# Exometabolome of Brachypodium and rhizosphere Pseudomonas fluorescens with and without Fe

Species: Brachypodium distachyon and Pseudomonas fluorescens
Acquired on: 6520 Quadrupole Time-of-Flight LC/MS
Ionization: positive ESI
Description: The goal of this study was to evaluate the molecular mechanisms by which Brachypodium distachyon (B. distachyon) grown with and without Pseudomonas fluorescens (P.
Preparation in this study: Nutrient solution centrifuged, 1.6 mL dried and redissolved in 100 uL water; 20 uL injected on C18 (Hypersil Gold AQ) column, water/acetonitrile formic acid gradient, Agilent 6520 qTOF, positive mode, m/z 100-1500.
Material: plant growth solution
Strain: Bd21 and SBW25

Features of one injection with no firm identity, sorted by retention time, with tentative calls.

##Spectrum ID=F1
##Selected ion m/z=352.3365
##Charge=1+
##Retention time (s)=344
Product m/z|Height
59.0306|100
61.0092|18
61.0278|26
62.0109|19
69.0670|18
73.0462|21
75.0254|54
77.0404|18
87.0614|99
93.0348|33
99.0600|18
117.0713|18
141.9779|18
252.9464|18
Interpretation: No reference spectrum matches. Formula: undetermined. Fragments with one fitting formula: 61.0278 C2H5O2+.

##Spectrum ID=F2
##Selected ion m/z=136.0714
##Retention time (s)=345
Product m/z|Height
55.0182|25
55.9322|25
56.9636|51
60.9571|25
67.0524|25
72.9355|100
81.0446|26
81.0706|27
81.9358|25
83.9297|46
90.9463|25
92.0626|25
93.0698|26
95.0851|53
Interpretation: Ion formula probably C6H11NNaO+. This ion alone may not settle the call. Some main peaks are unassigned, so the spectrum may be mixed.

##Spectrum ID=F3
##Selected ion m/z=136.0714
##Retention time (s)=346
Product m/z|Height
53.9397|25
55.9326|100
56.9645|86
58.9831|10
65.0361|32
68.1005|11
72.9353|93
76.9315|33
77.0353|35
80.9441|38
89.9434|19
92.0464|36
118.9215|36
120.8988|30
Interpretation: Ion formula probably C6H11NNaO+. This ion alone may not settle the call. Some main peaks are unassigned, so the spectrum may be mixed.

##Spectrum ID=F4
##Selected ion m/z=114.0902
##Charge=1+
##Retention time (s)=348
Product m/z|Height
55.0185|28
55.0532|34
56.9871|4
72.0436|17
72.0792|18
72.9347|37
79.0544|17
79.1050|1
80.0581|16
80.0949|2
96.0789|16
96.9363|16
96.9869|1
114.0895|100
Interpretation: The ion is C6H12NO+. This scan alone may not settle the call.

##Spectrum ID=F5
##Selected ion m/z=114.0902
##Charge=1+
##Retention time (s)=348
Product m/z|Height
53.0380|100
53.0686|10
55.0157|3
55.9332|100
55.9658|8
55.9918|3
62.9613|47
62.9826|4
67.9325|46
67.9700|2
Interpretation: The ion is C6H12NO+. Some main peaks are unassigned, so the spectrum may be mixed.

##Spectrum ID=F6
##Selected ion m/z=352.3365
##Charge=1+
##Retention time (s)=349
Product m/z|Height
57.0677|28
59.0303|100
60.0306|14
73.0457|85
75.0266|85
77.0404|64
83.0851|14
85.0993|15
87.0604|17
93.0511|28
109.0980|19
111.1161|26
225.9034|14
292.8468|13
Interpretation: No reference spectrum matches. Formula: undetermined. Fragments with one fitting formula: 111.1161 C8H15+, 83.0851 C6H11+.

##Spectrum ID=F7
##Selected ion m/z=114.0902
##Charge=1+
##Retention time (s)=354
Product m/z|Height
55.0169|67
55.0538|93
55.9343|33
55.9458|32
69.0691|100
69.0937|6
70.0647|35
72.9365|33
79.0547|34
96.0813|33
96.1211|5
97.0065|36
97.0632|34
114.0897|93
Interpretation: Likely formula C6H11NO ([M+H]+, ion C6H12NO+). This scan alone may not settle the call. Confidence 0.76.
Assigned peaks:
  m/z 114.0897 C6H12NO+ precursor
  m/z 97.0632 C6H9O+
  m/z 70.0647 C4H8N+
  m/z 69.0691 C5H9+
  m/z 55.0538 C4H7+
  m/z 55.0169 C3H3O+
Possible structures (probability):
  Caprolactam, OC1=NCCCCC1 as [M+H]+: 0.08
  Leucine, CC(C)CC(N)C(=O)O as [M+H-H2O]+: 0.06
  4-methylpent-3-enamide, CC(C)=CCC(N)=O as [M+H]+: 0.04
  none of these: 0.82

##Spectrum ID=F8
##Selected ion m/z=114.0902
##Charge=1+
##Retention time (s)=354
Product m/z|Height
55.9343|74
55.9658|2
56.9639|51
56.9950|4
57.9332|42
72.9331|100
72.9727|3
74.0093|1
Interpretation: Likely inorganic or metal-containing ion. Confidence 0.80.

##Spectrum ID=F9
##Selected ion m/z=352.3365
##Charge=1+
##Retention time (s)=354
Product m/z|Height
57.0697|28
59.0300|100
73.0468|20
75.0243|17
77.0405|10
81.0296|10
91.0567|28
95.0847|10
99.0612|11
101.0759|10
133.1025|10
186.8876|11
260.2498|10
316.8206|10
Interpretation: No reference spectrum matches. Formula: undetermined. Fragments with one fitting formula: 95.0847 C7H11+, 57.0697 C4H9+.

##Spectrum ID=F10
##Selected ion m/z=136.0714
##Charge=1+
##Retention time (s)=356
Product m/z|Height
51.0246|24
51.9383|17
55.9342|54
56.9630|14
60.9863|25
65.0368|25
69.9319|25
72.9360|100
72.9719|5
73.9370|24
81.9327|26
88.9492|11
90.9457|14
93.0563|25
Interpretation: Ion formula probably C6H11NNaO+. This ion alone may not settle the call. Some main peaks are unassigned, so the spectrum may be mixed.

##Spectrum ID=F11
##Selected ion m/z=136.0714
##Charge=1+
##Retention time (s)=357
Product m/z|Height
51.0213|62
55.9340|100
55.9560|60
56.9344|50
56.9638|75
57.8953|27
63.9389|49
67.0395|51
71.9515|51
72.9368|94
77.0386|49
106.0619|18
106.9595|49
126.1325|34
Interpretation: Ion formula probably C6H11NNaO+. This ion alone may not settle the call. Some main peaks are unassigned, so the spectrum may be mixed.

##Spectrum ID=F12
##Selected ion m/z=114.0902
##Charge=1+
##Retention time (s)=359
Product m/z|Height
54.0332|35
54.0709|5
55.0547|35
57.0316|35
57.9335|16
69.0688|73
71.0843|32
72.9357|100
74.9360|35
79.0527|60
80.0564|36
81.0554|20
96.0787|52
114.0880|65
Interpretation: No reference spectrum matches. Formula: undetermined. Precursor loses H2O to 96.0787, H2O + NH3 to 79.0527, HNCO to 71.0843, CH3NO to 69.0688. Fragments with one fitting formula: 71.0843 C5H11+, 69.0688 C5H9+, 55.0547 C4H7+, 54.0332 C3H4N+.

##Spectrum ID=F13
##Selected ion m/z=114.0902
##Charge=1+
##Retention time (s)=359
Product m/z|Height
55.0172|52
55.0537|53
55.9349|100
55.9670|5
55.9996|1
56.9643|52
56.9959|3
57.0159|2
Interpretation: Likely inorganic or metal-containing ion. Confidence 0.80.

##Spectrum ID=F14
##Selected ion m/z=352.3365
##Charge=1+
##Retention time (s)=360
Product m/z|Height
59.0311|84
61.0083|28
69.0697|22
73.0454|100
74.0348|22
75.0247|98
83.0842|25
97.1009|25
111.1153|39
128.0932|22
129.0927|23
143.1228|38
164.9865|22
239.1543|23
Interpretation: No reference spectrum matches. Formula: undetermined. Fragments with one fitting formula: 111.1153 C8H15+, 97.1009 C7H13+, 83.0842 C6H11+, 69.0697 C5H9+.

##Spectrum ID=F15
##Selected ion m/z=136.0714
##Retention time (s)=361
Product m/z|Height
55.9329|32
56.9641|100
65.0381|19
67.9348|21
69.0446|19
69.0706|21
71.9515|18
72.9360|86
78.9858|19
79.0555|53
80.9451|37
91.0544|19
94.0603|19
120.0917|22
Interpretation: Ion formula probably C6H11NNaO+. This ion alone may not settle the call. Some main peaks are unassigned, so the spectrum may be mixed.

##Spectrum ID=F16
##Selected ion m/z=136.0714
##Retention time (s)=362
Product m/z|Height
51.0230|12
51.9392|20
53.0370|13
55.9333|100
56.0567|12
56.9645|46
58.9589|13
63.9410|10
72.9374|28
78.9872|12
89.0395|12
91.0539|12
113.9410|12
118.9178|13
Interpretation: Ion formula probably C6H11NNaO+. This ion alone may not settle the call. Some main peaks are unassigned, so the spectrum may be mixed.

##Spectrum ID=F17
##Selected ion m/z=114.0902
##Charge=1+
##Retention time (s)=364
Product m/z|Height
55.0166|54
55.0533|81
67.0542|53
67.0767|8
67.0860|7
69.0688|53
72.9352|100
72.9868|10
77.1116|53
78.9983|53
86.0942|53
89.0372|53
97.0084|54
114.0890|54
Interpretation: Ion formula probably C6H12NO+.

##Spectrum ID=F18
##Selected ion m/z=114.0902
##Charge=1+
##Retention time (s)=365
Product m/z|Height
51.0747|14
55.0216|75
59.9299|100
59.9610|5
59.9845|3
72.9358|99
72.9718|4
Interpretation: Ion formula probably C6H12NO+. Some main peaks are unassigned, so the spectrum may be mixed.

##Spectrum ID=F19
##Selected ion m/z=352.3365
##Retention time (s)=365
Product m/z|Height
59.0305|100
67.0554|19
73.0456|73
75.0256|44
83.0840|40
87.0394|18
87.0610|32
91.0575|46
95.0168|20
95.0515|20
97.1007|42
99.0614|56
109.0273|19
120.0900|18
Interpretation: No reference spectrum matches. Formula: undetermined. Fragments with one fitting formula: 97.1007 C7H13+, 83.0840 C6H11+.

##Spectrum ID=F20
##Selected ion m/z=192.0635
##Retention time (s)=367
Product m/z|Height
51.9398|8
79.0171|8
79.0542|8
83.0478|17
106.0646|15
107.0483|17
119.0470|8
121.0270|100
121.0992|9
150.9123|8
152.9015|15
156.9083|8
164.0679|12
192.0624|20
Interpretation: Likely formula C10H9NO3 ([M+H]+, ion C10H10NO3+). Confidence 0.82.
Assigned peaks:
  m/z 192.0624 C10H10NO3+ precursor
  m/z 121.0270 C7H5O2+
  m/z 107.0483 C7H7O+
  m/z 106.0646 C7H8N+
  m/z 83.0478 C5H7O+
  m/z 79.0542 C6H7+
  m/z 79.0171 C5H3O+

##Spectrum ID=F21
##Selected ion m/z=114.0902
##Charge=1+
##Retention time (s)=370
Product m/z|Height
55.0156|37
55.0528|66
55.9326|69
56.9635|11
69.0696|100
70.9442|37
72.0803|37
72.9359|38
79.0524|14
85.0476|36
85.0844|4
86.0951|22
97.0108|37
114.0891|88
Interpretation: Likely formula C6H11NO ([M+H]+, ion C6H12NO+).

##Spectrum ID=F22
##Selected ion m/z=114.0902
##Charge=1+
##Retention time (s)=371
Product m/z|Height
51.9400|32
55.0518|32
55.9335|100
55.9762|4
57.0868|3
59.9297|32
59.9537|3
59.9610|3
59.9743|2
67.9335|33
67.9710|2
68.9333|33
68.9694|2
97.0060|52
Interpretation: Ion formula probably C6H12NO+. Some main peaks are unassigned, so the spectrum may be mixed.

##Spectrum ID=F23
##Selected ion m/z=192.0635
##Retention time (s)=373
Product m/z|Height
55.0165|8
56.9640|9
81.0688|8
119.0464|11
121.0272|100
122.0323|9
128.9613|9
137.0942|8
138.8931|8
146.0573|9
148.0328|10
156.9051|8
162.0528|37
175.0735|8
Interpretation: Likely formula C10H9NO3 ([M+H]+, ion C10H10NO3+). Confidence 0.80.
Assigned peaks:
  m/z 162.0528 C9H8NO2+
  m/z 121.0272 C7H5O2+
  m/z 55.0165 C3H3O+

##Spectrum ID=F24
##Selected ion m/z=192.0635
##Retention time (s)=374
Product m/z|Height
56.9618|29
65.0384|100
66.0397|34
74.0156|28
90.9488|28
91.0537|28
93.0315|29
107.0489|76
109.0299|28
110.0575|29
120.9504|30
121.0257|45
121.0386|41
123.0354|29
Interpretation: Ion formula probably C10H10NO3+. This scan alone may not settle the call. Some main peaks are unassigned, so the spectrum may be mixed.

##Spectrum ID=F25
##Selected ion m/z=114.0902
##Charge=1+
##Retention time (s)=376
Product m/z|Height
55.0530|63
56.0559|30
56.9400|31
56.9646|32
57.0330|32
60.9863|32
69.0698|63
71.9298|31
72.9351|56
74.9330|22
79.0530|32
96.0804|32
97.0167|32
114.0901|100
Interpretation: Likely formula C6H11NO ([M+H]+, ion C6H12NO+).

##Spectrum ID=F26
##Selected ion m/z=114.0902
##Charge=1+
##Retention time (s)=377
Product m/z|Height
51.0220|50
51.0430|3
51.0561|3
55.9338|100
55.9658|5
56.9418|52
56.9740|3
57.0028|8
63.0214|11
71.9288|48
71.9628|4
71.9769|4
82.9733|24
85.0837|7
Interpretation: Likely inorganic or metal-containing ion. Confidence 0.80.

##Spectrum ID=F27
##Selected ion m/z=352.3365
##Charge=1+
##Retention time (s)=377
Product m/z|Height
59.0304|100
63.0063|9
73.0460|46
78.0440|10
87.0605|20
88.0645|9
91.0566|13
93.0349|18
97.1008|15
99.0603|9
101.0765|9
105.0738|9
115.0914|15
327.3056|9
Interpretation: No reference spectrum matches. Formula: undetermined. Fragments with one fitting formula: 97.1008 C7H13+.

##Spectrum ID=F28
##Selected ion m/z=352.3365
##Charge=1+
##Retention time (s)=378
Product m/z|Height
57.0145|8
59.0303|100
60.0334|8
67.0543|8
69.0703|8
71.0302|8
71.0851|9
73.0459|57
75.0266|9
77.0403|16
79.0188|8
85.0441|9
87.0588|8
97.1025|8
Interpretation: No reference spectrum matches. Formula: undetermined. Fragments with one fitting formula: 71.0851 C5H11+, 69.0703 C5H9+, 67.0543 C5H7+.

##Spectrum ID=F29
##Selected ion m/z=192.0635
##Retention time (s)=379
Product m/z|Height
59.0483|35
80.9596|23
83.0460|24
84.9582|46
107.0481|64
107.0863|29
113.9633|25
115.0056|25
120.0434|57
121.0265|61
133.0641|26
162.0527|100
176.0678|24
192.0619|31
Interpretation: Ion formula probably C10H10NO3+.
